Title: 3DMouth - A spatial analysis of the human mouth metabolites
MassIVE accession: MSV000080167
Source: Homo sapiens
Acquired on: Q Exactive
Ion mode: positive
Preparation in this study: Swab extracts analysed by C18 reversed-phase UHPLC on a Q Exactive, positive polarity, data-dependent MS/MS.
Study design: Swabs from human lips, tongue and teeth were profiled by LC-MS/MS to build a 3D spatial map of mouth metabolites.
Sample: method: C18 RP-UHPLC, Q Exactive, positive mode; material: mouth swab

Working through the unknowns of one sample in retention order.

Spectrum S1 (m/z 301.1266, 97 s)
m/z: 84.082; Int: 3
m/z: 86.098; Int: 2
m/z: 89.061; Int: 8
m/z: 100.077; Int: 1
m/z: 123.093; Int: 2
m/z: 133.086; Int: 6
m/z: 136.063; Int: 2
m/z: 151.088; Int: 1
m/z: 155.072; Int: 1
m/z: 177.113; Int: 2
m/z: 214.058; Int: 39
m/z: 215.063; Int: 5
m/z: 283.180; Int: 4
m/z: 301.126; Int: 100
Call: Tentative composition C12H22NaO7+. Another ion of the same compound would help confirm this.

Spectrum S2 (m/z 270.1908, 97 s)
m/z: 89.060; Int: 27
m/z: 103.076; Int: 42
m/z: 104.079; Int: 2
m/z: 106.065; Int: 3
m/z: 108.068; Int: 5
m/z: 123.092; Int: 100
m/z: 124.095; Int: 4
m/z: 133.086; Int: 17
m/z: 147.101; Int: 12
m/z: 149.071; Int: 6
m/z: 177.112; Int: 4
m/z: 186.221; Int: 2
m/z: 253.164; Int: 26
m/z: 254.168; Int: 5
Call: The ion is C11H28NO6+. Likely class: Organooxygen compounds.
Annotated peaks: 89.060 C4H9O2+; 103.076 C5H11O2+; 147.101 C7H15O3+; 253.164 C11H25O6+ loss of NH3

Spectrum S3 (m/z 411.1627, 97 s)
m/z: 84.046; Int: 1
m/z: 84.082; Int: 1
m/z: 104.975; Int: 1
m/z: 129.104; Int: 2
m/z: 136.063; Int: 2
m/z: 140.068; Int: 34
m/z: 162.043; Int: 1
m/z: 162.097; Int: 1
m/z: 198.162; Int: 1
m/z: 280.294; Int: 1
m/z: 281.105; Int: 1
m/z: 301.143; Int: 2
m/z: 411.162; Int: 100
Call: The ion is C18H28NaO9+. Another ion of the same compound would help confirm this.

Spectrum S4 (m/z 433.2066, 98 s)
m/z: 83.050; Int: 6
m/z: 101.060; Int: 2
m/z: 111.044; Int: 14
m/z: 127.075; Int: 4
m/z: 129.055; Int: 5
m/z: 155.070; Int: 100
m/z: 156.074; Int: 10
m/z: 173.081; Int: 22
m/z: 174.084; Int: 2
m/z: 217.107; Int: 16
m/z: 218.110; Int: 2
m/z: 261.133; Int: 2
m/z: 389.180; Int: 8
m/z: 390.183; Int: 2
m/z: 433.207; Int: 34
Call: Tentatively 1,4,7,14,17,20-hexaoxacyclohexacosane-8,13,21,26-tetrone, O=C1CCCCC(=O)OCCOCCOC(=O)CCCCC(=O)OCCOCCO1 (C20H32O10, [M+H]+). Likely class: Carboxylic acids and derivatives.
Annotated peaks: 83.050 C5H7O+; 111.044 C6H7O2+; 129.055 C6H9O3+; 217.107 C10H17O5+; 389.180 C18H29O9+ loss of C2H4O; 433.207 precursor
Candidates for C20H32O10 [M+H]+, with the chance of each: 1,4,7,14,17,20-hexaoxacyclohexacosane-8,13,21,26-tetrone, O=C1CCCCC(=O)OCCOCCOC(=O)CCCCC(=O)OCCOCCO1 0.67; none of these 0.33

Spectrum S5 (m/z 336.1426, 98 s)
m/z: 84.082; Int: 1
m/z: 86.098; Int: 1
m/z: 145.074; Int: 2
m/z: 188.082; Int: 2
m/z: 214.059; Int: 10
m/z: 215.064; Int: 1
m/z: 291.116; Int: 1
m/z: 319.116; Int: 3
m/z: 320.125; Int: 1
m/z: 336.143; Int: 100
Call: Likely formula C16H19N5O2 ([M+Na]+, ion C16H19N5NaO2+).
Annotated peaks: 84.082 C5H10N+; 86.098 C5H12N+; 145.074 C7H10N2Na+; 188.082 C10H10N3O+; 214.059 C9H9N3NaO2+; 319.116 C16H16N4NaO2+ loss of NH3; 336.143 precursor

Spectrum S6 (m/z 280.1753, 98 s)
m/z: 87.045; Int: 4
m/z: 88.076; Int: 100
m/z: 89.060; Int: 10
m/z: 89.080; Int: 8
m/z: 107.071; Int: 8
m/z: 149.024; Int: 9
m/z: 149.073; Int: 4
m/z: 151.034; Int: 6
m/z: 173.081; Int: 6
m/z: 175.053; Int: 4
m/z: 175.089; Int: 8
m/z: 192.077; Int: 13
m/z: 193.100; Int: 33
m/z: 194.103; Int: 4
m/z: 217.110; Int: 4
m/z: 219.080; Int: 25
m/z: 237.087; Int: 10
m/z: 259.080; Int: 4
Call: Tentative composition C12H26NO6+. This scan alone may not settle the call.
Annotated peaks: 87.045 C4H7O2+; 89.060 C4H9O2+; 107.071 C4H11O3+

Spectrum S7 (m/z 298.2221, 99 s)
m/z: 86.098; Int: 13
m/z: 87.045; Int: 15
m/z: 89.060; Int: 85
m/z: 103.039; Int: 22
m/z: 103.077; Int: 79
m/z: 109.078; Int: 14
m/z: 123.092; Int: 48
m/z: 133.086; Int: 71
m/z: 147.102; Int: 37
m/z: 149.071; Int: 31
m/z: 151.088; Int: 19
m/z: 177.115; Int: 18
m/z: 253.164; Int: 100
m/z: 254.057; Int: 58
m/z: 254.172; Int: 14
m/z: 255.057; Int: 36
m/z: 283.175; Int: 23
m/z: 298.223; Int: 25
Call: Tentative composition C13H32NO6+.
Annotated peaks: 87.045 C4H7O2+; 89.060 C4H9O2+; 103.039 C4H7O3+; 103.077 C5H11O2+; 147.102 C7H15O3+; 253.164 C11H25O6+ loss of C2H7N; 298.223 precursor

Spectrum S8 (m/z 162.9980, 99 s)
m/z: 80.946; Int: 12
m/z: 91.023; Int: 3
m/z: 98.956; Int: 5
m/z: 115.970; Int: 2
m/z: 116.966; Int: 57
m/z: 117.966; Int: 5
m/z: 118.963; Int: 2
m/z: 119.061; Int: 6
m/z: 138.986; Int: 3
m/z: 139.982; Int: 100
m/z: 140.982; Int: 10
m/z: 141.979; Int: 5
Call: Reads as inorganic or metal-containing ion.

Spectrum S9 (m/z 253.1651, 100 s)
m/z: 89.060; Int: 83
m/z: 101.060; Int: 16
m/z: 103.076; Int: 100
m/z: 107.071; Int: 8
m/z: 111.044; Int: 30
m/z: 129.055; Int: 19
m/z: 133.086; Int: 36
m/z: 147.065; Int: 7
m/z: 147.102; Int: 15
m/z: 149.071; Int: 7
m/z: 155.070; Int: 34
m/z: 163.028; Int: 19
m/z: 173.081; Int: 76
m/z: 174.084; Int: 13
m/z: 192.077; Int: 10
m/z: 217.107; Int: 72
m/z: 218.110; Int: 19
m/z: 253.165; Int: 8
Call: [M+H]+ of C11H24O6; a weak lead is 2,5,8,11,14-Pentaoxahexadecan-16-ol, COCCOCCOCCOCCOCCO or something close to it. Likely class: Organooxygen compounds.
Annotated peaks: 89.060 C4H9O2+; 101.060 C5H9O2+; 103.076 C5H11O2+; 107.071 C4H11O3+; 111.044 C6H7O2+; 129.055 C6H9O3+; 147.102 C7H15O3+; 253.165 precursor
Candidates for C11H24O6 [M+H]+, with the chance of each: 2,5,8,11,14-Pentaoxahexadecan-16-ol, COCCOCCOCCOCCOCCO 0.27; none of these 0.73

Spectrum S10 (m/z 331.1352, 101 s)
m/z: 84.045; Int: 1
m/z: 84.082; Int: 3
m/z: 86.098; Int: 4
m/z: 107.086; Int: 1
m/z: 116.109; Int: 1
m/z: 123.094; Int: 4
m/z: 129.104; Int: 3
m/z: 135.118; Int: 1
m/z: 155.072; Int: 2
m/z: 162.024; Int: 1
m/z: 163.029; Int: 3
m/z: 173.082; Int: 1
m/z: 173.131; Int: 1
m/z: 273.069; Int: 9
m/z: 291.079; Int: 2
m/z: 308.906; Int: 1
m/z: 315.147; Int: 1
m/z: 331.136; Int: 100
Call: By mass alone: 135.118 C10H15+, 129.104 C6H13N2O+, 116.109 C6H14NO+, 107.086 C8H11+, 86.098 C5H12N+, 84.082 C5H10N+, 84.045 C4H6NO+. No confident formula. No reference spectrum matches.

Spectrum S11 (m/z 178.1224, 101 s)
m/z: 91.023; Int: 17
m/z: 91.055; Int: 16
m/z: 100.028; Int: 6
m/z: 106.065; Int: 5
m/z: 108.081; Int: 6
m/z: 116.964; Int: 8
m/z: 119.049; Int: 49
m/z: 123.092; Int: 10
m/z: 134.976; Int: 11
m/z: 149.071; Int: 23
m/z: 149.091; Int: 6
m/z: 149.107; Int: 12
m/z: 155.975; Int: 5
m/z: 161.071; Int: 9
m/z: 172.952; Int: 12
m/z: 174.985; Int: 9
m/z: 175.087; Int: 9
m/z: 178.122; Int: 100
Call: Likely formula C11H15NO ([M+H]+, ion C11H16NO+).

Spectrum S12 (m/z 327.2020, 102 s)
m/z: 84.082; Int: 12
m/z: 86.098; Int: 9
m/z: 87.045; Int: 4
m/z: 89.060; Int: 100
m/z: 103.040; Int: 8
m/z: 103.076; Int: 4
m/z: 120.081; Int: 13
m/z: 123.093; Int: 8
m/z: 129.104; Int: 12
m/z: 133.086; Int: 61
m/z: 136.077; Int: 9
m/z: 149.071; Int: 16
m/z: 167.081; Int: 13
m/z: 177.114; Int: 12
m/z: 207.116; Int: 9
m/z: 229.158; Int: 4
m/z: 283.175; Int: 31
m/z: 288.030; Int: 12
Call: By mass alone: 129.104 C6H13N2O+, 123.093 C7H11N2+, 120.081 C8H10N+, 89.060 C4H9O2+, 86.098 C5H12N+, 84.082 C5H10N+. No confident formula. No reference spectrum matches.

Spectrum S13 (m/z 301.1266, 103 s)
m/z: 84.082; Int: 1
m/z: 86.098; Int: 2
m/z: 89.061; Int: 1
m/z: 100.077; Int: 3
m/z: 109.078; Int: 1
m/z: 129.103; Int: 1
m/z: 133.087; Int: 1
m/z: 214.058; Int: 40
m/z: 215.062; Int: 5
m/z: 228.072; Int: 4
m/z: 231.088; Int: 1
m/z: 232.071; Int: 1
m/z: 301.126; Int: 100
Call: By mass alone: 100.077 C5H10NO+, 86.098 C5H12N+. No confident formula. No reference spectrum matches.

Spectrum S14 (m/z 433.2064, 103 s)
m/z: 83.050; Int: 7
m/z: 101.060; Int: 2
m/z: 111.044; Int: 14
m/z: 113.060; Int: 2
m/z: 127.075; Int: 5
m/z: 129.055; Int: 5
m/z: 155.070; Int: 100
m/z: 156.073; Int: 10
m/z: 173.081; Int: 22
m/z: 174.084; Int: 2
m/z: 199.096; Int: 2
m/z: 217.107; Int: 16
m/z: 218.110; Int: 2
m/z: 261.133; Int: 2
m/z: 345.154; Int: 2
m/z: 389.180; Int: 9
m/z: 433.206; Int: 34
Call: Tentatively 1,4,7,14,17,20-hexaoxacyclohexacosane-8,13,21,26-tetrone, O=C1CCCCC(=O)OCCOCCOC(=O)CCCCC(=O)OCCOCCO1 (C20H32O10, [M+H]+). Likely class: Carboxylic acids and derivatives.
Annotated peaks: 83.050 C5H7O+; 111.044 C6H7O2+; 127.075 C7H11O2+; 129.055 C6H9O3+; 217.107 C10H17O5+; 389.180 C18H29O9+ loss of C2H4O; 433.206 precursor
Candidates for C20H32O10 [M+H]+, with the chance of each: 1,4,7,14,17,20-hexaoxacyclohexacosane-8,13,21,26-tetrone, O=C1CCCCC(=O)OCCOCCOC(=O)CCCCC(=O)OCCOCCO1 0.67; none of these 0.33

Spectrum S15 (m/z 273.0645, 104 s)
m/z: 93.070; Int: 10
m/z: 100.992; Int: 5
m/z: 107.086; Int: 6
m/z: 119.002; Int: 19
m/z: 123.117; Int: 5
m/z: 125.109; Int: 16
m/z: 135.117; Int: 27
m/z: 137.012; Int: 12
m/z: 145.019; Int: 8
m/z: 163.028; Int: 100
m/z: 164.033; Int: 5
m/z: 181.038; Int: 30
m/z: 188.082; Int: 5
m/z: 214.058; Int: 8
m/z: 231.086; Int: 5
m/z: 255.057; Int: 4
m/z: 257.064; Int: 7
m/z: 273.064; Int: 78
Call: By mass alone: 125.109 C7H13N2+, 107.086 C8H11+, 93.070 C7H9+. Candidate ion formulas, none certain: C9H13N4O4S+ (67% of fragment height). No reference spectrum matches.

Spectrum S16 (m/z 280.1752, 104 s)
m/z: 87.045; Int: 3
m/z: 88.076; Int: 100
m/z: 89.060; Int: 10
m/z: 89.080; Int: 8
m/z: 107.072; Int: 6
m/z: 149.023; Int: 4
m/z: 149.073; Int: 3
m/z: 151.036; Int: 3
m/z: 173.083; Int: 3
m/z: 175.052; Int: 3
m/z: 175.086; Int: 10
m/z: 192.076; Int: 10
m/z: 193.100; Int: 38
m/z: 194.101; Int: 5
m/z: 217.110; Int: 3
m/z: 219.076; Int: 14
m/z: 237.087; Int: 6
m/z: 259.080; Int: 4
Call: Tentative composition C12H26NO6+. This scan alone may not settle the call.
Annotated peaks: 89.060 C4H9O2+; 107.072 C4H11O3+

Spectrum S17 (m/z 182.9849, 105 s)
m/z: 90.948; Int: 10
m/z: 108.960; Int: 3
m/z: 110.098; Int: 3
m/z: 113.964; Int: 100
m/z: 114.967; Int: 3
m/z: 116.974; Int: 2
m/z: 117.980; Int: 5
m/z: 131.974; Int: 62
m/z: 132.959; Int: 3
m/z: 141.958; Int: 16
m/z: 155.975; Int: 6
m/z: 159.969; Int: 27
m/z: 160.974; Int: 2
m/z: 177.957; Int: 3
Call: Reads as inorganic or metal-containing ion.

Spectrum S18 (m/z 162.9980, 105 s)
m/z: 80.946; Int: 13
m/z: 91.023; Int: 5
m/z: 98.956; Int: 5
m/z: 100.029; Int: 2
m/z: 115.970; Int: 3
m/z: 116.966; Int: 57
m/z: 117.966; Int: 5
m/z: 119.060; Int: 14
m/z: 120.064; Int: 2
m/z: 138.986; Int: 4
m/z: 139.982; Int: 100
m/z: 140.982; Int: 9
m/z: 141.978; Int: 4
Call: Reads as inorganic or metal-containing ion.

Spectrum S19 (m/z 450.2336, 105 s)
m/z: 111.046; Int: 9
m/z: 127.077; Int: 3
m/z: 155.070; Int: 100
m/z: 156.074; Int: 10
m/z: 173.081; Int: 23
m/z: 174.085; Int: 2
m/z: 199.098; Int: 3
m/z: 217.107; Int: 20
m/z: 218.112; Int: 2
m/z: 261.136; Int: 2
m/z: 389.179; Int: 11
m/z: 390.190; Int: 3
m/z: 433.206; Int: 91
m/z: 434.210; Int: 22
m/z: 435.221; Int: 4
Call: Likely 1,4,7,14,17,20-hexaoxacyclohexacosane-8,13,21,26-tetrone, O=C1CCCCC(=O)OCCOCCOC(=O)CCCCC(=O)OCCOCCO1 (C20H32O10, [M+NH4]+). Likely class: Carboxylic acids and derivatives.
Annotated peaks: 111.046 C6H7O2+; 217.107 C10H17O5+; 389.179 C18H29O9+ loss of C2H7NO; 433.206 C20H33O10+ loss of NH3
Candidates for C20H32O10 [M+NH4]+, with the chance of each: 1,4,7,14,17,20-hexaoxacyclohexacosane-8,13,21,26-tetrone, O=C1CCCCC(=O)OCCOCCOC(=O)CCCCC(=O)OCCOCCO1 0.74; none of these 0.26

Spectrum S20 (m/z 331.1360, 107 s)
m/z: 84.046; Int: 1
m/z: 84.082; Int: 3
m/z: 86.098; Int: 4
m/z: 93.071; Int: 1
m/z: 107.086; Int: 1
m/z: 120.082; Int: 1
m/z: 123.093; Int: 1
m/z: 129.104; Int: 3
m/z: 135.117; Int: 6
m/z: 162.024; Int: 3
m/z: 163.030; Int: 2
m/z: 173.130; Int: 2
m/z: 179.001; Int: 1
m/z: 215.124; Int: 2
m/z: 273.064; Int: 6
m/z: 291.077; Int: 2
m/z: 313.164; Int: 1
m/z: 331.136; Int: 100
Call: By mass alone: 129.104 C6H13N2O+, 123.093 C7H11N2+, 120.082 C8H10N+, 107.086 C8H11+, 93.071 C7H9+, 86.098 C5H12N+, 84.082 C5H10N+, 84.046 C4H6NO+. No confident formula. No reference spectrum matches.

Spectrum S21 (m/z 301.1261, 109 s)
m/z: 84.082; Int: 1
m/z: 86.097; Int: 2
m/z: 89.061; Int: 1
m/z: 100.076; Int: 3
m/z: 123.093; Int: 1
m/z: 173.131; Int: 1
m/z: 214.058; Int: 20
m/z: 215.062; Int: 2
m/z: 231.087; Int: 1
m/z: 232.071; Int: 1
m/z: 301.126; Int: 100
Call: By mass alone: 86.097 C5H12N+. No confident formula. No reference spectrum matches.

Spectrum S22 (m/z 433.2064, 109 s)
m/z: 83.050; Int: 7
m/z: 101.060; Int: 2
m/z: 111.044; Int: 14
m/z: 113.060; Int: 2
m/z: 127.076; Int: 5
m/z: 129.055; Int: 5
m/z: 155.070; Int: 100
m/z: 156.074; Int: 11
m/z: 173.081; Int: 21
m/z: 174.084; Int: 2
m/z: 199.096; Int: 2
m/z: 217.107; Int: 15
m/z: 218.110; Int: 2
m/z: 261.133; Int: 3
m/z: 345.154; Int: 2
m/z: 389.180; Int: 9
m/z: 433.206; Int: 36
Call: Tentatively 1,4,7,14,17,20-hexaoxacyclohexacosane-8,13,21,26-tetrone, O=C1CCCCC(=O)OCCOCCOC(=O)CCCCC(=O)OCCOCCO1 (C20H32O10, [M+H]+). Likely class: Carboxylic acids and derivatives.
Annotated peaks: 83.050 C5H7O+; 111.044 C6H7O2+; 127.076 C7H11O2+; 129.055 C6H9O3+; 217.107 C10H17O5+; 389.180 C18H29O9+ loss of C2H4O; 433.206 precursor
Candidates for C20H32O10 [M+H]+, with the chance of each: 1,4,7,14,17,20-hexaoxacyclohexacosane-8,13,21,26-tetrone, O=C1CCCCC(=O)OCCOCCOC(=O)CCCCC(=O)OCCOCCO1 0.67; none of these 0.33

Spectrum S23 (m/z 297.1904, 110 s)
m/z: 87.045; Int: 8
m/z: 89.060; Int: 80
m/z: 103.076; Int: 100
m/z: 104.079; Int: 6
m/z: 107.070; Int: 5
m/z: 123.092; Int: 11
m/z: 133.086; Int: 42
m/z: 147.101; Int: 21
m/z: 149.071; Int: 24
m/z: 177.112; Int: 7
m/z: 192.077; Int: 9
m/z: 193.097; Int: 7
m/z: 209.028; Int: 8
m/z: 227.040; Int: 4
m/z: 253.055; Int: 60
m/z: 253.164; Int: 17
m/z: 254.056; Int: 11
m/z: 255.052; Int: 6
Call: [M+H]+ of C13H28O7; a weak lead is hexaethylene glycol monomethyl ether, COCCOCCOCCOCCOCCOCCO or something close to it.
Annotated peaks: 87.045 C4H7O2+; 89.060 C4H9O2+; 103.076 C5H11O2+; 107.070 C4H11O3+; 147.101 C7H15O3+; 177.112 C8H17O4+; 253.164 C11H25O6+ loss of C2H4O
Candidates for C13H28O7 [M+H]+, with the chance of each: hexaethylene glycol monomethyl ether, COCCOCCOCCOCCOCCOCCO 0.33; none of these 0.67

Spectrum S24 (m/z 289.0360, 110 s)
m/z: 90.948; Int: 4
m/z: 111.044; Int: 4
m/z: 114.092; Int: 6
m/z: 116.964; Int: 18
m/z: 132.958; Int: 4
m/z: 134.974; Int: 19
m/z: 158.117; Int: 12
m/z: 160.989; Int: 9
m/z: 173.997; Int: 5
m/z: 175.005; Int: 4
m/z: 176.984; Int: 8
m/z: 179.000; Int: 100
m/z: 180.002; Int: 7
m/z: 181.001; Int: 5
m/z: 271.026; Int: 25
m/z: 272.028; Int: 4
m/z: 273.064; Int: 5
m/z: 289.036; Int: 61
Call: Reads as metal adduct ion.

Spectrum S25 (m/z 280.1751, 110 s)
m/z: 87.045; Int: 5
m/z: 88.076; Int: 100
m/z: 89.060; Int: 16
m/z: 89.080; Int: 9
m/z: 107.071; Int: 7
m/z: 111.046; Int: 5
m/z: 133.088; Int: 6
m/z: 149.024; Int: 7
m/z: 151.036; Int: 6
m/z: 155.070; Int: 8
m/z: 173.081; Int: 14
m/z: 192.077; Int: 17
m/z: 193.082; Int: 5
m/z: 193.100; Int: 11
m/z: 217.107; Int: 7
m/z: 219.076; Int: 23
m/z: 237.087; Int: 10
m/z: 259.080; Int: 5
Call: Tentative composition C12H26NO6+. This scan alone may not settle the call.
Annotated peaks: 87.045 C4H7O2+; 89.060 C4H9O2+; 107.071 C4H11O3+; 111.046 C6H7O2+; 217.107 C10H17O5+ loss of C2H9NO
